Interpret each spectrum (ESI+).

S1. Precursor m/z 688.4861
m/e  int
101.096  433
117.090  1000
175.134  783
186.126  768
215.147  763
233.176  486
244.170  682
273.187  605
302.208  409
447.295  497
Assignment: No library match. Formula: undetermined. RT = 481 s

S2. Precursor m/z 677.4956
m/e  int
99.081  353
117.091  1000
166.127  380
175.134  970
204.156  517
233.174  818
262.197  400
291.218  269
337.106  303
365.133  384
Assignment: Ion formula probably C40H69O8+. This scan alone may not settle the call. RT = 482 s

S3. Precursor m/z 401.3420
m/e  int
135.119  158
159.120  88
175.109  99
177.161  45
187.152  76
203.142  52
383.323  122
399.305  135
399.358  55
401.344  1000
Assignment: Ion formula probably C27H45O2+. RT = 482 s

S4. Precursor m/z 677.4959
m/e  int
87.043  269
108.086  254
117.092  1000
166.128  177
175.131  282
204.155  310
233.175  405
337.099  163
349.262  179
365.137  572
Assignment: Ion formula probably C40H69O8+. This scan alone may not settle the call. RT = 481 s

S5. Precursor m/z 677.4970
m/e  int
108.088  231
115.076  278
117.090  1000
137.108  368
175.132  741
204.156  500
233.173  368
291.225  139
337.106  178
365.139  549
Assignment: Ion formula probably C40H69O8+. This scan alone may not settle the call. RT = 480 s

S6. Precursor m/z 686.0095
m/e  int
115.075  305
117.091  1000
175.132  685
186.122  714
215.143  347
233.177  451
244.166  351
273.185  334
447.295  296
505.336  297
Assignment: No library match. Formula: undetermined. RT = 482 s

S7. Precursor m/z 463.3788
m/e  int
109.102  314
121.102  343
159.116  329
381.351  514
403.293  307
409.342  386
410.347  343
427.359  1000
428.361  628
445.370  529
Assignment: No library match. Formula: undetermined. Losses from the precursor: H2O to 445.370, 2 H2O to 427.359. Small ions: 109.102 C8H13+. RT = 482 s

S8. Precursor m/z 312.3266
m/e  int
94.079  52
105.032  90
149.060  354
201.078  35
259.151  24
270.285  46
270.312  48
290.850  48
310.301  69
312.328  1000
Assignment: Ion formula probably C20H42NO+. This scan alone may not settle the call. RT = 481 s

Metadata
Species: Homo sapiens
Instrument: maXis
Sample metadata: material: feces
Data set: Danone fermentation study
Tags: fecal, fermentation, fermented foods
